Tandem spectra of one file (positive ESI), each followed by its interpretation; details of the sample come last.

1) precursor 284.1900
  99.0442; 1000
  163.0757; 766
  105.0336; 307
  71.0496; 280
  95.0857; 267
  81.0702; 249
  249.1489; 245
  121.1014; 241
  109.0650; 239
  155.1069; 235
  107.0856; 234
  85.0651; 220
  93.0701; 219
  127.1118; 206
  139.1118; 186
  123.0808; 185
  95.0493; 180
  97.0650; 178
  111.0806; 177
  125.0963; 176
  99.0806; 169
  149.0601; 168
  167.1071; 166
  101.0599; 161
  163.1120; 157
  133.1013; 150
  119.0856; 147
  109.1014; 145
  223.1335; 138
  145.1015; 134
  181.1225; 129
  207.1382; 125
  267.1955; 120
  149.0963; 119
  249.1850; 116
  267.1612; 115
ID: Fragments with one fitting formula: 133.1013 C10H13+, 121.1014 C9H13+, 119.0856 C9H11+, 109.1014 C8H13+, 107.0856 C8H11+, 95.0857 C7H11+, 93.0701 C7H9+, 81.0702 C6H9+, 71.0496 C4H7O+. Formula: undetermined. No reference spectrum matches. Retention 2.9 min.

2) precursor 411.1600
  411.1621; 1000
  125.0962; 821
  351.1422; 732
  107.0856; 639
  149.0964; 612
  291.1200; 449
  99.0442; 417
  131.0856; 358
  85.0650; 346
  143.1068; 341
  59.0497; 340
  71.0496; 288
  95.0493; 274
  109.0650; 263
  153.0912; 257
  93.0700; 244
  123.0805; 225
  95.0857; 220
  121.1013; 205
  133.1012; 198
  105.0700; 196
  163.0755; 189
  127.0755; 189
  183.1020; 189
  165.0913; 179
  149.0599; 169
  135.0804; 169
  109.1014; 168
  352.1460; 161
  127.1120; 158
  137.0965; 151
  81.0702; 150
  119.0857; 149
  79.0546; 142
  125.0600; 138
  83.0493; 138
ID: Fragments with one fitting formula: 149.0964 C10H13O+, 137.0965 C9H13O+, 133.1012 C10H13+, 131.0856 C10H11+, 127.1120 C8H15O+, 127.0755 C7H11O2+, 125.0962 C8H13O+, 125.0600 C7H9O2+, 121.1013 C9H13+, 119.0857 C9H11+, 109.1014 C8H13+, 109.0650 C7H9O+, 107.0856 C8H11+, 105.0700 C8H9+, 99.0442 C5H7O2+, 95.0857 C7H11+, 95.0493 C6H7O+, 93.0700 C7H9+, 85.0650 C5H9O+, 83.0493 C5H7O+, 81.0702 C6H9+, 79.0546 C6H7+, 71.0496 C4H7O+, 59.0497 C3H7O+. Candidate ion formulas, none certain: C15H27N2O11+ (score 0.20, explains 100%). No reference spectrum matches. Retention 2.9 min.

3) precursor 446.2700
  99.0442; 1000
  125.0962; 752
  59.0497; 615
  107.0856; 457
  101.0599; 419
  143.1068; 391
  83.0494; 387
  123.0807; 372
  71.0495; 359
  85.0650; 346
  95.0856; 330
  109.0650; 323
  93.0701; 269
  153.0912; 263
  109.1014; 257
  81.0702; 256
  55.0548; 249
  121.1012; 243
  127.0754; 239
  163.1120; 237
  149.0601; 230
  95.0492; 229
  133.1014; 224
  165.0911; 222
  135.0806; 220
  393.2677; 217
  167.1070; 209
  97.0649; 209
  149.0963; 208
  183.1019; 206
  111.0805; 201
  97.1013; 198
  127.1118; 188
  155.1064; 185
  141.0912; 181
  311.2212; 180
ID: Candidate ion formulas, none certain: C29H36NO3+ (score 0.72, explains 100%). The first would be C29H35NO3 as [M+H]+. If C29H36NO3+: main product ions: 183.1019 C10H15O3+, 167.1070 C10H15O2+, 165.0911 C10H13O2+, 163.1120 C11H15O+, 155.1064 C9H15O2+, 153.0912 C9H13O2+, 149.0963 C10H13O+, 149.0601 C9H9O2+, 143.1068 C8H15O2+, 141.0912 C8H13O2+, 135.0806 C9H11O+, 133.1014 C10H13+, 127.1118 C8H15O+, 127.0754 C7H11O2+, 125.0962 C8H13O+, 123.0807 C8H11O+, 121.1012 C9H13+, 111.0805 C7H11O+, 109.1014 C8H13+, 109.0650 C7H9O+, 107.0856 C8H11+, 101.0599 C5H9O2+, 99.0442 C5H7O2+, 97.1013 C7H13+, 97.0649 C6H9O+, 95.0856 C7H11+, 95.0492 C6H7O+, 93.0701 C7H9+, 85.0650 C5H9O+, 83.0494 C5H7O+, 81.0702 C6H9+, 71.0495 C4H7O+, 59.0497 C3H7O+, 55.0548 C4H7+. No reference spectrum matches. Retention 2.8 min.

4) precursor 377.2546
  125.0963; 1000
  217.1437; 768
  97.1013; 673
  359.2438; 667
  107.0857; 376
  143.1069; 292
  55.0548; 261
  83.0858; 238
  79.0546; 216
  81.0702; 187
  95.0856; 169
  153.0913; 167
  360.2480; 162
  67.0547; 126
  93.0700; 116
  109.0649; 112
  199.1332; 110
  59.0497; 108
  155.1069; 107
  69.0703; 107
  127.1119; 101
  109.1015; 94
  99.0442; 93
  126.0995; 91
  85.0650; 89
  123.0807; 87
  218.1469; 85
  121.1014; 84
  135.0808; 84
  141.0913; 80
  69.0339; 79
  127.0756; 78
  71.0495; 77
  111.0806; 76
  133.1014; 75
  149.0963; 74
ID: Tentative composition C19H37O7+. Retention 2.9 min.
Annotated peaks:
55.0548 C4H7+
59.0497 C3H7O+
67.0547 C5H7+
69.0339 C4H5O+
69.0703 C5H9+
71.0495 C4H7O+
79.0546 C6H7+
81.0702 C6H9+
83.0858 C6H11+
85.0650 C5H9O+
93.0700 C7H9+
95.0856 C7H11+
97.1013 C7H13+
99.0442 C5H7O2+
107.0857 C8H11+
109.0649 C7H9O+
109.1015 C8H13+
111.0806 C7H11O+
121.1014 C9H13+
123.0807 C8H11O+
125.0963 C8H13O+
127.0756 C7H11O2+
127.1119 C8H15O+
133.1014 C10H13+
135.0808 C9H11O+
141.0913 C8H13O2+
143.1069 C8H15O2+
149.0963 C10H13O+
153.0913 C9H13O2+
155.1069 C9H15O2+
199.1332 C11H19O3+ loss of C8H18O4
217.1437 C11H21O4+ loss of C8H16O3
359.2438 C19H35O6+ loss of H2O

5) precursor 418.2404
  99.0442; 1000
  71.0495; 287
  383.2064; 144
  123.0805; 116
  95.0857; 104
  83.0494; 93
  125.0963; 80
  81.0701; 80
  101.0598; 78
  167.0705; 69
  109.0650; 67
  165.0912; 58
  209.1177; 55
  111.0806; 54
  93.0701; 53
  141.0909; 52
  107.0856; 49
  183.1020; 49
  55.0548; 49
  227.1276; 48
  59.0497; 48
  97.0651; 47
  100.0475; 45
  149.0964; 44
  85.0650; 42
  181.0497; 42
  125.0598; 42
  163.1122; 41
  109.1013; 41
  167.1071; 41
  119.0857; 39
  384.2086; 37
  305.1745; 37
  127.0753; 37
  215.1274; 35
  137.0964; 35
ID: Tentative composition C24H36NO3S+. This ion alone may not settle the call. (p = 0.73). Retention 2.8 min.
Annotated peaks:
55.0548 C4H7+
59.0497 C3H7O+
71.0495 C4H7O+
81.0701 C6H9+
83.0494 C5H7O+
85.0650 C5H9O+
93.0701 C7H9+
95.0857 C7H11+
97.0651 C6H9O+
99.0442 C5H7O2+
101.0598 C5H9O2+
107.0856 C8H11+
109.0650 C7H9O+
109.1013 C8H13+
111.0806 C7H11O+
123.0805 C8H11O+
125.0598 C7H9O2+
125.0963 C8H13O+
141.0909 C8H13O2+
149.0964 C10H13O+
163.1122 C11H15O+
165.0912 C10H13O2+
167.0705 C9H11O3+
167.1071 C10H15O2+
183.1020 C10H15O3+
209.1177 C12H17O3+
383.2064 C24H31O2S+ loss of H2O + NH3

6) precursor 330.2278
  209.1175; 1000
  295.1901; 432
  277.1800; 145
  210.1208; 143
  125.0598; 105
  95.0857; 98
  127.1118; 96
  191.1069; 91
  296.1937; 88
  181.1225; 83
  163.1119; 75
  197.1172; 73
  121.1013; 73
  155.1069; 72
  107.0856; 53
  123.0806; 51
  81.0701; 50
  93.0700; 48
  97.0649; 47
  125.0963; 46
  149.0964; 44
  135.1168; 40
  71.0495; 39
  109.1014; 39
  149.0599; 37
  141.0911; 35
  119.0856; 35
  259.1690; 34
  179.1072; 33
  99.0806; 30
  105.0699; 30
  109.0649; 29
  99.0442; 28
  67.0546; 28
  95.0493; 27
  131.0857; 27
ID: C17H32NO5+; most likely C17H28O5 as [M+NH4]+. No structure assigned. Some main peaks are unassigned, so the spectrum may be mixed. Retention 2.9 min.

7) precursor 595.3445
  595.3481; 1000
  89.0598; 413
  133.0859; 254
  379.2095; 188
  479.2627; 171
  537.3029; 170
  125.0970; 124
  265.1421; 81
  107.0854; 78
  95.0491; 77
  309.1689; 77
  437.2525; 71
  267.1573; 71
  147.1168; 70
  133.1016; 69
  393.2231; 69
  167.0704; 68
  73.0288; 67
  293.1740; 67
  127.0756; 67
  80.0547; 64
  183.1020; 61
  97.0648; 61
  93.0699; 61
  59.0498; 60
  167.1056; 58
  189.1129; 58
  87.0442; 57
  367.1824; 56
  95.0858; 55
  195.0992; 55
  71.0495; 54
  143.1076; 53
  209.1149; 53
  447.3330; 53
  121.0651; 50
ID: C30H52NaO10+; most likely C30H52O10 as [M+Na]+. No structure assigned. A better scan would help confirm this. (p = 0.70). Retention 2.8 min.
Annotated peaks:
59.0498 C3H7O+
71.0495 C4H7O+
73.0288 C3H5O2+
87.0442 C4H7O2+
89.0598 C4H9O2+
93.0699 C7H9+
95.0491 C6H7O+
95.0858 C7H11+
97.0648 C6H9O+
107.0854 C8H11+
121.0651 C8H9O+
125.0970 C8H13O+
127.0756 C7H11O2+
133.0859 C6H13O3+
133.1016 C10H13+
143.1076 C8H15O2+
147.1168 C11H15+
167.0704 C9H11O3+
183.1020 C10H15O3+
189.1129 C9H17O4+
195.0992 C9H16NaO3+
209.1149 C10H18NaO3+
265.1421 C13H22NaO4+
267.1573 C13H24NaO4+
379.2095 C19H32NaO6+
393.2231 C20H34NaO6+
447.3330 C24H47O7+ loss of C6H5NaO3
479.2627 C24H40NaO8+ loss of C6H12O2
537.3029 C27H46NaO9+ loss of C3H6O
595.3481 C30H52NaO10+ (precursor)

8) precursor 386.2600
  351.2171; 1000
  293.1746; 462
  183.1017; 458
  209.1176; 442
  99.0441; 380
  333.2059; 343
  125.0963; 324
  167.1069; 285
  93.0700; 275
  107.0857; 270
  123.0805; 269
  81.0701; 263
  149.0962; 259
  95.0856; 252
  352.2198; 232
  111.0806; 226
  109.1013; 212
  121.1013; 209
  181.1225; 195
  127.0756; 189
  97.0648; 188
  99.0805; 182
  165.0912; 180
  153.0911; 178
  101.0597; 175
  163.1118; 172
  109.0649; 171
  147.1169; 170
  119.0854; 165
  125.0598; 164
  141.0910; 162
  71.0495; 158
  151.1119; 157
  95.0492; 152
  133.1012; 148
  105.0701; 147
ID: Fragments with one fitting formula: 147.1169 C11H15+, 133.1012 C10H13+, 127.0756 C7H11O2+, 125.0963 C8H13O+, 121.1013 C9H13+, 119.0854 C9H11+, 111.0806 C7H11O+, 109.1013 C8H13+, 109.0649 C7H9O+, 107.0857 C8H11+, 105.0701 C8H9+, 95.0856 C7H11+, 93.0700 C7H9+, 81.0701 C6H9+, 71.0495 C4H7O+. Formula: undetermined. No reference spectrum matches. Retention 2.8 min.

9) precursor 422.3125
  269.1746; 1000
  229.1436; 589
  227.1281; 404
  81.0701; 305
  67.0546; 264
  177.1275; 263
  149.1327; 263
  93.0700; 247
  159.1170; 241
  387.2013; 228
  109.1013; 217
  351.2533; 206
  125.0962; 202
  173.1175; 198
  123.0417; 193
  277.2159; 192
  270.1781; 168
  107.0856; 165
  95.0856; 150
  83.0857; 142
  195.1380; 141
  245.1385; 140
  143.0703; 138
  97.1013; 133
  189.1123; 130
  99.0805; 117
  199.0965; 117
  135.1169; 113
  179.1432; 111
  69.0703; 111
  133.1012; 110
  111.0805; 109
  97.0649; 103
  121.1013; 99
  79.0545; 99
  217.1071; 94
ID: The ion is C21H44NO7+. (p = 0.93). Retention 2.8 min.
Annotated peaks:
67.0546 C5H7+
69.0703 C5H9+
79.0545 C6H7+
81.0701 C6H9+
83.0857 C6H11+
93.0700 C7H9+
95.0856 C7H11+
97.0649 C6H9O+
97.1013 C7H13+
99.0805 C6H11O+
107.0856 C8H11+
109.1013 C8H13+
111.0805 C7H11O+
121.1013 C9H13+
125.0962 C8H13O+
133.1012 C10H13+
135.1169 C10H15+
143.0703 C7H11O3+
149.1327 C11H17+
159.1170 C12H15+
173.1175 C9H17O3+
177.1275 C12H17O+
179.1432 C12H19O+
189.1123 C9H17O4+
195.1380 C12H19O2+
199.0965 C10H15O4+
217.1071 C10H17O5+
227.1281 C12H19O4+ loss of C9H25NO3
229.1436 C12H21O4+ loss of C9H23NO3
277.2159 C18H29O2+ loss of C3H15NO5
351.2533 C21H35O4+ loss of H9NO3

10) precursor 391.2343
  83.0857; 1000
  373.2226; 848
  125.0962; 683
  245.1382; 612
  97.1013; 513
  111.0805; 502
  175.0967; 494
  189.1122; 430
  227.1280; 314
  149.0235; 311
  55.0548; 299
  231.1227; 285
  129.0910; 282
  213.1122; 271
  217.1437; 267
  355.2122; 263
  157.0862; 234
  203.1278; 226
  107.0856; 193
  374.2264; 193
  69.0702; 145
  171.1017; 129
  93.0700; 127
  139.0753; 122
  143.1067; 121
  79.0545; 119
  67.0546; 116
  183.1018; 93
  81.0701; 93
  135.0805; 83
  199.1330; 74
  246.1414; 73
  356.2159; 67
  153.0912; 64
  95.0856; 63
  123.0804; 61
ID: Tentative composition C19H35O8+. Retention 2.8 min.
Annotated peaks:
55.0548 C4H7+
67.0546 C5H7+
69.0702 C5H9+
79.0545 C6H7+
81.0701 C6H9+
83.0857 C6H11+
93.0700 C7H9+
95.0856 C7H11+
97.1013 C7H13+
107.0856 C8H11+
111.0805 C7H11O+
123.0804 C8H11O+
125.0962 C8H13O+
129.0910 C7H13O2+
135.0805 C9H11O+
139.0753 C8H11O2+
143.1067 C8H15O2+
149.0235 C8H5O3+
153.0912 C9H13O2+
157.0862 C8H13O3+
171.1017 C9H15O3+
175.0967 C8H15O4+
183.1018 C10H15O3+
189.1122 C9H17O4+
199.1330 C11H19O3+ loss of C8H16O5
203.1278 C10H19O4+ loss of C9H16O4
213.1122 C11H17O4+ loss of C8H18O4
217.1437 C11H21O4+ loss of C8H14O4
227.1280 C12H19O4+ loss of C7H16O4
231.1227 C11H19O5+ loss of C8H16O3
245.1382 C12H21O5+ loss of C7H14O3
355.2122 C19H31O6+ loss of 2 H2O
373.2226 C19H33O7+ loss of H2O

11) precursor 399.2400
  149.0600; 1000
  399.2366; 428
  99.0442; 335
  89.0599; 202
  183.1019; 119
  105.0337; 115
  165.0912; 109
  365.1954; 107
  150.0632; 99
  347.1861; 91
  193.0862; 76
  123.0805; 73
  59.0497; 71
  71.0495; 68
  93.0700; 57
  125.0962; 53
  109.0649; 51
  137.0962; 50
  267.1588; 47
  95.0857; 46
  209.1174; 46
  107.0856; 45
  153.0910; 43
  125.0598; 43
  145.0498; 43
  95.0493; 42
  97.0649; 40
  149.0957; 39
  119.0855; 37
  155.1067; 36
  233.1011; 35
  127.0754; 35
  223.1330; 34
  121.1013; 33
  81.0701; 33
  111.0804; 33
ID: Tentative composition C21H35O7+. (p = 0.57). Retention 2.9 min.
Annotated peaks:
59.0497 C3H7O+
71.0495 C4H7O+
89.0599 C4H9O2+
93.0700 C7H9+
95.0493 C6H7O+
95.0857 C7H11+
99.0442 C5H7O2+
105.0337 C7H5O+
107.0856 C8H11+
109.0649 C7H9O+
123.0805 C8H11O+
125.0598 C7H9O2+
125.0962 C8H13O+
137.0962 C9H13O+
145.0498 C6H9O4+
149.0600 C9H9O2+
153.0910 C9H13O2+
165.0912 C10H13O2+
183.1019 C10H15O3+
193.0862 C11H13O3+
209.1174 C12H17O3+ loss of C9H18O4
267.1588 C15H23O4+ loss of C6H12O3
347.1861 C20H27O5+ loss of CH8O2
365.1954 C20H29O6+ loss of CH6O
399.2366 C21H35O7+ (precursor)
Candidates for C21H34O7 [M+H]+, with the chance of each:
CCCCOCCOCCOCCOCCOCCOC(=O)c1ccccc1, p=46%
other, p=54%

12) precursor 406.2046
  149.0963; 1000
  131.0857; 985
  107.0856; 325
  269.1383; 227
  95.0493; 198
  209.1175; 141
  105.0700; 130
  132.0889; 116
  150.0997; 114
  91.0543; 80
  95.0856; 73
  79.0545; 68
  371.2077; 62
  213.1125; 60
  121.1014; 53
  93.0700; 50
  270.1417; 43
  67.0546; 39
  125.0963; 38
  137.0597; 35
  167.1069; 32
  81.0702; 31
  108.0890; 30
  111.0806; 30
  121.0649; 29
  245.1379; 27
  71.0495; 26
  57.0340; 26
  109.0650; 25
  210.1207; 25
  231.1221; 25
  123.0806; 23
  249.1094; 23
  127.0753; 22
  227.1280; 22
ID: Fragments with one fitting formula: 149.0963 C10H13O+, 131.0857 C10H11+, 121.1014 C9H13+, 107.0856 C8H11+, 105.0700 C8H9+, 95.0856 C7H11+, 93.0700 C7H9+, 91.0543 C7H7+, 79.0545 C6H7+. Formula: undetermined. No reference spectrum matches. Retention 2.8 min.

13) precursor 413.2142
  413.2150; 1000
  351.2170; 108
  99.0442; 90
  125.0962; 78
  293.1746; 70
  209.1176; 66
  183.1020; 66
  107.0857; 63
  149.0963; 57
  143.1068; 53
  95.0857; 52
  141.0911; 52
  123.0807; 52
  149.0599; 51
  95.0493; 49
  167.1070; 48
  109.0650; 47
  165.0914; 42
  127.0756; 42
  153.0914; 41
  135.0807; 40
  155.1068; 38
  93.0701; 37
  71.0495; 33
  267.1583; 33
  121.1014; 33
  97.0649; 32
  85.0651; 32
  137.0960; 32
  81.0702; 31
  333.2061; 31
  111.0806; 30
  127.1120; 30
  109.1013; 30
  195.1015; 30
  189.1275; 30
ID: C19H34NaO8+; most likely C19H34O8 as [M+Na]+. No structure assigned. A better scan would help confirm this. (p = 0.77). Retention 2.8 min.
Annotated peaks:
71.0495 C4H7O+
81.0702 C6H9+
85.0651 C5H9O+
93.0701 C7H9+
95.0493 C6H7O+
95.0857 C7H11+
97.0649 C6H9O+
99.0442 C5H7O2+
107.0857 C8H11+
109.0650 C7H9O+
109.1013 C8H13+
111.0806 C7H11O+
121.1014 C9H13+
123.0807 C8H11O+
125.0962 C8H13O+
127.0756 C7H11O2+
127.1120 C8H15O+
135.0807 C9H11O+
137.0960 C9H13O+
141.0911 C8H13O2+
143.1068 C8H15O2+
149.0599 C9H9O2+
149.0963 C10H13O+
153.0914 C9H13O2+
155.1068 C9H15O2+
165.0914 C10H13O2+
167.1070 C10H15O2+
183.1020 C10H15O3+
189.1275 C13H17O+
195.1015 C11H15O3+
209.1176 C12H17O3+
293.1746 C17H25O4+ loss of C2H9NaO4
413.2150 C19H34NaO8+ (precursor)

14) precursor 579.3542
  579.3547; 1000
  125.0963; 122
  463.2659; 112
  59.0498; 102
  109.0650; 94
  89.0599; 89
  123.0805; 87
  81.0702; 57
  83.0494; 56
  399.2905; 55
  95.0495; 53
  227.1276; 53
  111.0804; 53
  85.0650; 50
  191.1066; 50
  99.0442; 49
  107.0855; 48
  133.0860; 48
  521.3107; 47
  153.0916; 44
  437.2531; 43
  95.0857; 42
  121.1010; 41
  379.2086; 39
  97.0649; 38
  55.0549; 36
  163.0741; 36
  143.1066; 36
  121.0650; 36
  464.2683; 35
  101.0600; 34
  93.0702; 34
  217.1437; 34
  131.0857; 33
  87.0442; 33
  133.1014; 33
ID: Tentative composition C32H51O9+. (p = 0.60). Retention 2.9 min.
Annotated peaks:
55.0549 C4H7+
59.0498 C3H7O+
81.0702 C6H9+
83.0494 C5H7O+
85.0650 C5H9O+
87.0442 C4H7O2+
93.0702 C7H9+
95.0495 C6H7O+
95.0857 C7H11+
97.0649 C6H9O+
99.0442 C5H7O2+
101.0600 C5H9O2+
107.0855 C8H11+
109.0650 C7H9O+
111.0804 C7H11O+
121.0650 C8H9O+
121.1010 C9H13+
123.0805 C8H11O+
125.0963 C8H13O+
131.0857 C10H11+
133.1014 C10H13+
143.1066 C8H15O2+
153.0916 C9H13O2+
191.1066 C12H15O2+
217.1437 C11H21O4+
227.1276 C12H19O4+
399.2905 C26H39O3+ loss of C6H12O6
437.2531 C24H37O7+ loss of C8H14O2
521.3107 C29H45O8+ loss of C3H6O
579.3547 C32H51O9+ (precursor)

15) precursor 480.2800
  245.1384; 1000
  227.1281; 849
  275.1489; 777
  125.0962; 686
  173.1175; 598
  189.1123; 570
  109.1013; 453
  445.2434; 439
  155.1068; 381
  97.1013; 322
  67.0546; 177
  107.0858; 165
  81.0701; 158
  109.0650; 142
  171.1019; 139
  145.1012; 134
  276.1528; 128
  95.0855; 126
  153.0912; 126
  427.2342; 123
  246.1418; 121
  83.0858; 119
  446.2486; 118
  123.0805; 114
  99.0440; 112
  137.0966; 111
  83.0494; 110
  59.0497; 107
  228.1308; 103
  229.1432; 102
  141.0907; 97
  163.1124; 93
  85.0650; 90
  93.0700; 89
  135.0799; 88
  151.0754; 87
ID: Tentative composition C22H42NO10+. Retention 2.9 min.
Annotated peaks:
59.0497 C3H7O+
67.0546 C5H7+
81.0701 C6H9+
83.0494 C5H7O+
83.0858 C6H11+
85.0650 C5H9O+
93.0700 C7H9+
95.0855 C7H11+
97.1013 C7H13+
99.0440 C5H7O2+
107.0858 C8H11+
109.0650 C7H9O+
109.1013 C8H13+
123.0805 C8H11O+
125.0962 C8H13O+
135.0799 C9H11O+
137.0966 C9H13O+
141.0907 C8H13O2+
145.1012 C11H13+
151.0754 C9H11O2+
153.0912 C9H13O2+
155.1068 C9H15O2+
163.1124 C11H15O+
171.1019 C9H15O3+
173.1175 C9H17O3+
189.1123 C9H17O4+
227.1281 C12H19O4+
229.1432 C12H21O4+
245.1384 C12H21O5+
275.1489 C13H23O6+
427.2342 C22H35O8+ loss of 2 H2O + NH3
445.2434 C22H37O9+ loss of H2O + NH3

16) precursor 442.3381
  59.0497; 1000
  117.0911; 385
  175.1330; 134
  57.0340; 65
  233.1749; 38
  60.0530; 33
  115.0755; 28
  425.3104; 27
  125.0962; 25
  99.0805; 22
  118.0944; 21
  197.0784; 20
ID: Likely PPG (7), CC(O)COC(C)COC(C)COC(C)COC(C)COC(C)COC(C)CO (C21H44O8, [M+NH4]+). (p = 0.85). Retention 2.9 min.
Annotated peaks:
57.0340 C3H5O+
59.0497 C3H7O+
117.0911 C6H13O2+
175.1330 C9H19O3+
Candidates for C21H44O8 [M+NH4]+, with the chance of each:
PPG (7), CC(O)COC(C)COC(C)COC(C)COC(C)COC(C)COC(C)CO, p=85%
CC(O)COCC(C)OCC(C)OCC(C)OCC(C)OCC(C)OCC(C)O, p=3%
other, p=12%

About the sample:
Organism: Homo sapiens
Instrument: Q Exactive
Material: arm skin swab
Extract: ethanol-water (9:1)
Time: day 6
Method: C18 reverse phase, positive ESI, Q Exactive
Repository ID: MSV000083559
